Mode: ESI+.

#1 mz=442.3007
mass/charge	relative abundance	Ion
440.199	12
439.194	3
425.274	9	C20H41O9+ loss of NH3
381.150	4
177.111	6	C8H17O4+ from *CCOCCOCCOCCO
144.113	6
143.106	100	C8H15O2+ from *CCOC(=O)CCCCC
133.084	6	C6H13O3+ from *CCOCCOCCO
89.060	6	C4H9O2+ from *CCOCCO
Annotation: Likely CCCCCC(=O)OCCOCCOCCOCCOCCOCCOCCO (C20H40O9, [M+NH4]+). Likely class: Fatty Acyls. RT = 2.9 min.
Structure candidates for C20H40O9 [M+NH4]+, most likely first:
- CCCCCC(=O)OCCOCCOCCOCCOCCOCCOCCO, p=0.71
- not listed, p=0.29

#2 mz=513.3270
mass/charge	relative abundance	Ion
143.106	100	C8H15O2+
133.086	11	C6H13O3+
89.060	10	C4H9O2+
Annotation: Tentatively CCCCCC(=O)OCCOCCOCCOCCOCCOCCOCCOCCOCCO (C24H48O11, [M+H]+). RT = 3.0 min.
Structure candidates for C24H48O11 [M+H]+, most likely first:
- CCCCCC(=O)OCCOCCOCCOCCOCCOCCOCCOCCOCCO, p=0.56
- not listed, p=0.44

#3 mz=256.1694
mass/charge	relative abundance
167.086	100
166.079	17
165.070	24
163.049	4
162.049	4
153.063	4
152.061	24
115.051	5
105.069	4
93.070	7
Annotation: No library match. Candidate ion formulas, none certain: C17H22NO+ 0.90. Top candidate: [M+H]+ of C17H21NO. Under C17H22NO+: fragments: 167.086 C13H11+, 93.070 C7H9+. RT = 2.9 min

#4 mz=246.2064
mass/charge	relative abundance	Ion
246.204	7	precursor
237.103	3
184.169	100	C11H22NO+ loss of C2H6O2
160.074	3
156.171	6
127.038	3
112.074	4
Annotation: Likely formula C13H27NO3 ([M+H]+, ion C13H28NO3+). RT = 3.2 min

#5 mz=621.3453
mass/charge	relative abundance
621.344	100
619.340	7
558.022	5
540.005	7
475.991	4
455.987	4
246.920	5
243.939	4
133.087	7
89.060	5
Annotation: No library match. Formula: undetermined. Small ions: 89.060 C4H9O2+. Often a marker: 89.060 (polyethylene glycol unit); isomers are possible. RT = 2.9 min

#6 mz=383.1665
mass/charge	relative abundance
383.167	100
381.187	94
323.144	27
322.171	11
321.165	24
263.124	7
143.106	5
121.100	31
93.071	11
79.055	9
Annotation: Likely formula C17H28O8 ([M+Na]+, ion C17H28NaO8+). RT = 3.1 min

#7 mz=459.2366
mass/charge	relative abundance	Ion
457.242	22
441.236	30
423.218	27	C26H31O5+ loss of 2 H2O
381.205	30	C24H29O4+ loss of C2H6O3
353.205	25
215.106	25	C14H15O2+
173.095	26	C12H13O+
157.121	35	C9H17O2+
81.070	27	C6H9+
81.034	100	C5H5O+
Annotation: Best ion formula, uncertain: C26H35O7+. RT = 3.1 min.
Structure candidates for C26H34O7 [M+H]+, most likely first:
- C=CCC1(COC)CC(C(=O)OC)C2(C)CCC3C(=O)OC(c4ccoc4)CC3(C)C2C1=O, p=0.14
- not listed, p=0.86

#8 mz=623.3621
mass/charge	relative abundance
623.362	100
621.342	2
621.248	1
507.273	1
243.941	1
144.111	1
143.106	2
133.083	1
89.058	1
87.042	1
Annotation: Best ion formula, uncertain: C30H55O13+. This scan alone may not settle the call. RT = 3.0 min

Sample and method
Organism: Homo sapiens
Instrument: maXis
Sample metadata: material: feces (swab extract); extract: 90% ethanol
Data set: AMG 500 09202016
Tags: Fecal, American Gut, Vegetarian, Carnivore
